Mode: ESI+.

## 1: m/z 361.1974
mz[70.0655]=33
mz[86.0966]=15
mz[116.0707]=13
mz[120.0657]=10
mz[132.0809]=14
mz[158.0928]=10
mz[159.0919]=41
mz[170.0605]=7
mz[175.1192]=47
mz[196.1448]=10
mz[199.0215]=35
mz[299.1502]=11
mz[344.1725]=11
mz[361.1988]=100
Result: [M+H]+ of C17H24N6O3; a weak lead is tryptophylarginine, NC(N)=NCCCC(NC(=O)C(N)Cc1c[nH]c2ccccc12)C(=O)O or something close to it. tR 185 s.
Candidates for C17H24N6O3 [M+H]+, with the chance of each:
- tryptophylarginine, NC(N)=NCCCC(NC(=O)C(N)Cc1c[nH]c2ccccc12)C(=O)O 0.55
- N=C(N)NCCCC(N)C(=O)NC(Cc1c[nH]c2ccccc12)C(=O)O 0.10
- not listed 0.35
Annotated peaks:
- m/z 361.1988 precursor
- m/z 344.1725 C17H22N5O3+ loss of NH3
- m/z 299.1502 C16H19N4O2+ loss of CH6N2O
- m/z 196.1448 C10H18N3O+
- m/z 175.1192 C6H15N4O2+
- m/z 170.0605 C11H8NO+
- m/z 159.0919 C10H11N2+
- m/z 158.0928 C6H12N3O2+
- m/z 132.0809 C9H10N+
- m/z 120.0657 C4H10NO3+
- m/z 116.0707 C5H10NO2+
- m/z 86.0966 C5H12N+
- m/z 70.0655 C4H8N+

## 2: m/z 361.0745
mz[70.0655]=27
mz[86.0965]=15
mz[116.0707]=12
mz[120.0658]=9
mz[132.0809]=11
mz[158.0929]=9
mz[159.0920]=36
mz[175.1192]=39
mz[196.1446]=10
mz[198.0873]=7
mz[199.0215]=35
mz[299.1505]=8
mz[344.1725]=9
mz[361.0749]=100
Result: Mass differences fit C6H10O5 to 199.0215. Low-mass fragments fit 159.0920 C10H11N2+, 132.0809 C9H10N+, 120.0658 C4H10NO3+, 116.0707 C5H10NO2+, 86.0965 C5H12N+, 70.0655 C4H8N+. Commonly read as 159.0920 (tryptophan immonium), 86.0965 (leucine or isoleucine immonium), 70.0655 (proline immonium), though other structures fit. tR 184 s.

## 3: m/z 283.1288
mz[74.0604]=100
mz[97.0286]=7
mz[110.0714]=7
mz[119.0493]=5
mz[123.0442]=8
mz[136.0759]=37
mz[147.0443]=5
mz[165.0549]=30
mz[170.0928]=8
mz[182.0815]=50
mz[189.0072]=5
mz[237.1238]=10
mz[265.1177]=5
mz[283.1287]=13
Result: Likely Thr-Tyr, CC(O)C(N)C(=O)NC(Cc1ccc(O)cc1)C(=O)O or a close isomer (C13H18N2O5, [M+H]+). tR 173 s.
Candidates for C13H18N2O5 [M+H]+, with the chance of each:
- Thr-Tyr, CC(O)C(N)C(=O)NC(Cc1ccc(O)cc1)C(=O)O 0.75
- not listed 0.25
Annotated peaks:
- m/z 283.1287 precursor
- m/z 265.1177 C13H17N2O4+ loss of H2O
- m/z 237.1238 C12H17N2O3+ loss of CH2O2
- m/z 182.0815 C9H12NO3+
- m/z 165.0549 C9H9O3+
- m/z 147.0443 C9H7O2+
- m/z 136.0759 C8H10NO+
- m/z 123.0442 C7H7O2+
- m/z 119.0493 C8H7O+
- m/z 97.0286 C5H5O2+
- m/z 74.0604 C3H8NO+

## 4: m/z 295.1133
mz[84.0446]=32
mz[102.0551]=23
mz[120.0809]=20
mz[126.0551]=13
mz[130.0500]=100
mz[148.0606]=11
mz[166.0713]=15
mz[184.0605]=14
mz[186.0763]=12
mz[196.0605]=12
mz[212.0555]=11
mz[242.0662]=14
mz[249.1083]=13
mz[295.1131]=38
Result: Tentative composition C10H19N2O8+. tR 192 s.
Annotated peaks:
- m/z 295.1131 precursor
- m/z 249.1083 C9H17N2O6+ loss of CH2O2
- m/z 242.0662 C10H12NO6+ loss of 2 H2O + NH3
- m/z 212.0555 C9H10NO5+ loss of CH9NO3
- m/z 196.0605 C9H10NO4+ loss of CH9NO4
- m/z 186.0763 C8H12NO4+
- m/z 184.0605 C8H10NO4+
- m/z 166.0713 C5H12NO5+
- m/z 148.0606 C5H10NO4+
- m/z 130.0500 C5H8NO3+
- m/z 126.0551 C6H8NO2+
- m/z 120.0809 C8H10N+
- m/z 102.0551 C4H8NO2+
- m/z 84.0446 C4H6NO+

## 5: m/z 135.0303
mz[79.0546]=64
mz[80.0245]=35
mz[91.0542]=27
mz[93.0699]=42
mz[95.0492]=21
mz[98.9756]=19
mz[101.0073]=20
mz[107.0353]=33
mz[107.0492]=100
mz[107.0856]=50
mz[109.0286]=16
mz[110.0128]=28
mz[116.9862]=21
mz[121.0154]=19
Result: Ion formula C5H3N4O+; adduct and structure open. A better scan would help confirm this. Some main peaks are unassigned, so the spectrum may be mixed. tR 194 s.

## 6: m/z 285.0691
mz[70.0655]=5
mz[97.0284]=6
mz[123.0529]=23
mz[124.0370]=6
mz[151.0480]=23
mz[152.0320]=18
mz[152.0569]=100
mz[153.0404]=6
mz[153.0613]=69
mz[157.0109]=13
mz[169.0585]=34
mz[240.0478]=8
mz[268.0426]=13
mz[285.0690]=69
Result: Tentative composition C9H14N2NaO7+. tR 187 s.

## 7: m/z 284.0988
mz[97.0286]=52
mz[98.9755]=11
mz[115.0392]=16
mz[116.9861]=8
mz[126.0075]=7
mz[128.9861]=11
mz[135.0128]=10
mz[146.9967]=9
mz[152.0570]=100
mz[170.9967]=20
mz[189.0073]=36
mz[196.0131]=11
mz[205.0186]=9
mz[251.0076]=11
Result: Likely formula C10H13N5O5 ([M+H]+, ion C10H14N5O5+). tR 171 s.
Annotated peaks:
- m/z 152.0570 C5H6N5O+
- m/z 115.0392 C5H7O3+
- m/z 97.0286 C5H5O2+

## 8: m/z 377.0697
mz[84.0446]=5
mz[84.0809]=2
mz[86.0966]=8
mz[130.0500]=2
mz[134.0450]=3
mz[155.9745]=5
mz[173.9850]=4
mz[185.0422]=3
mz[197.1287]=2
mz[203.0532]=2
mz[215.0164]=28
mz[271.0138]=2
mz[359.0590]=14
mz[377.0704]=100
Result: Mass differences fit H2O to 359.0590, C6H10O5 to 215.0164. Low-mass fragments fit 130.0500 C5H8NO3+, 86.0966 C5H12N+, 84.0809 C5H10N+, 84.0446 C4H6NO+. Commonly read as 86.0966 (leucine or isoleucine immonium), 84.0446 (glutamate or glutamine fragment), though other structures fit. tR 171 s.

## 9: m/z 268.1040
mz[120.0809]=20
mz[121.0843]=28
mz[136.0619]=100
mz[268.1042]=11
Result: Likely formula C10H13N5O4 ([M+H]+, ion C10H14N5O4+). tR 172 s.
Candidates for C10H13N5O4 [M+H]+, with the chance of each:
- Adenosine, Nc1ncnc2c1ncn2C1OC(CO)C(O)C1O 0.27
- 2-(hydroxymethyl)-5-(2-imino-1H-purin-9-yl)oxolane-3,4-diol, N=c1nc2c(c[nH]1)ncn2C1OC(CO)C(O)C1O 0.06
- 2-(6-aminopurin-9-yl)-5-methoxyoxolane-3,4-diol, COC1OC(n2cnc3c(N)ncnc32)C(O)C1O 0.05
- not listed 0.62
Annotated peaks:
- m/z 268.1042 precursor
- m/z 136.0619 C5H6N5+
- m/z 120.0809 C8H10N+

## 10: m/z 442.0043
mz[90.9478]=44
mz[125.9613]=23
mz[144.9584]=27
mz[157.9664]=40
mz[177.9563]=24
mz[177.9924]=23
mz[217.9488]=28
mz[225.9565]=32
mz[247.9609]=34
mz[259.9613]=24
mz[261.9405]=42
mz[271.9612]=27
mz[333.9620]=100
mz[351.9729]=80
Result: Likely inorganic or metal-containing ion. tR 177 s.

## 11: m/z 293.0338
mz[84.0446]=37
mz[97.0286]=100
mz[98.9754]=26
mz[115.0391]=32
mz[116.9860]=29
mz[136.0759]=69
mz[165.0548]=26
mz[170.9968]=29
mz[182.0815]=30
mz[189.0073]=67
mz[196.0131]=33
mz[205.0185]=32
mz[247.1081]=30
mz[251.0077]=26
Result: Probably not a sample metabolite as such: calcium adduct ion, CaC9H16NO5Cl+. tR 170 s.

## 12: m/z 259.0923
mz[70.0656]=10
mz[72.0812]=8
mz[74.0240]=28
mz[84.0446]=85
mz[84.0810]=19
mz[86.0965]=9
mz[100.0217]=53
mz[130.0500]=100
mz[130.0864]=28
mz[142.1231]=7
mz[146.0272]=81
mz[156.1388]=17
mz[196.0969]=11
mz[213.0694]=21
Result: Ion formula C10H15N2O6+; adduct and structure open. A better scan would help confirm this. tR 169 s.
Annotated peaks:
- m/z 130.0864 C6H12NO2+
- m/z 130.0500 C5H8NO3+
- m/z 86.0965 C5H12N+
- m/z 84.0810 C5H10N+
- m/z 84.0446 C4H6NO+
- m/z 74.0240 C2H4NO2+
- m/z 72.0812 C4H10N+
- m/z 70.0656 C4H8N+

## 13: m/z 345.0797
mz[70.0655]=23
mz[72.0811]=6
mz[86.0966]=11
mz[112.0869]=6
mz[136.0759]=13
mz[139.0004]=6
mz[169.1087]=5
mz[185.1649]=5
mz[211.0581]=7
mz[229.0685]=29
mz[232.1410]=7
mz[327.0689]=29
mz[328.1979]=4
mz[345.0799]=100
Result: Mass differences fit H2O to 327.0689. Low-mass fragments fit 136.0759 C8H10NO+, 112.0869 C5H10N3+, 86.0966 C5H12N+, 72.0811 C4H10N+, 70.0655 C4H8N+. Commonly read as 136.0759 (tyrosine immonium), 86.0966 (leucine or isoleucine immonium), 70.0655 (proline immonium), though other structures fit. Candidate ion formulas, none certain: C10H13N6O8+, score 0.10. tR 174 s.

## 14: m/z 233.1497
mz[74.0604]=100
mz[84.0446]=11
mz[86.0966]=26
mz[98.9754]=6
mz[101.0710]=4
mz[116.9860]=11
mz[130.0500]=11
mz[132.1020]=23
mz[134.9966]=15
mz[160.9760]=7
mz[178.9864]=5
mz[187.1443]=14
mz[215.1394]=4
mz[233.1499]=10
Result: Likely formula C10H20N2O4 ([M+H]+, ion C10H21N2O4+). Class: Carboxylic acids and derivatives. tR 183 s.
Candidates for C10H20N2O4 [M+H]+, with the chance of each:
- Threonylleucine, CC(C)CC(NC(=O)C(N)C(C)O)C(=O)O 0.30
- Thr-Ile, CCC(C)C(NC(=O)C(N)C(C)O)C(=O)O 0.10
- not listed 0.60
Annotated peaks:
- m/z 233.1499 precursor
- m/z 215.1394 C10H19N2O3+ loss of H2O
- m/z 187.1443 C9H19N2O2+ loss of CH2O2
- m/z 132.1020 C6H14NO2+
- m/z 130.0500 C5H8NO3+
- m/z 86.0966 C5H12N+
- m/z 84.0446 C4H6NO+
- m/z 74.0604 C3H8NO+

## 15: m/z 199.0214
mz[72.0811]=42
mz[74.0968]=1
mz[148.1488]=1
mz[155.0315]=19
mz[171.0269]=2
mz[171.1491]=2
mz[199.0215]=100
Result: Likely formula C6H8O6 ([M+Na]+, ion C6H8NaO6+). tR 176 s.

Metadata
Organism: Solanum lycopersicum
Mass spectrometer: Q Exactive
Material: Seed
Method: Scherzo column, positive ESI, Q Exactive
Extract: methanol-water (1:1)
Title: Tomato Endophyte Positive Mode
Keywords: Tomato, Endophyte
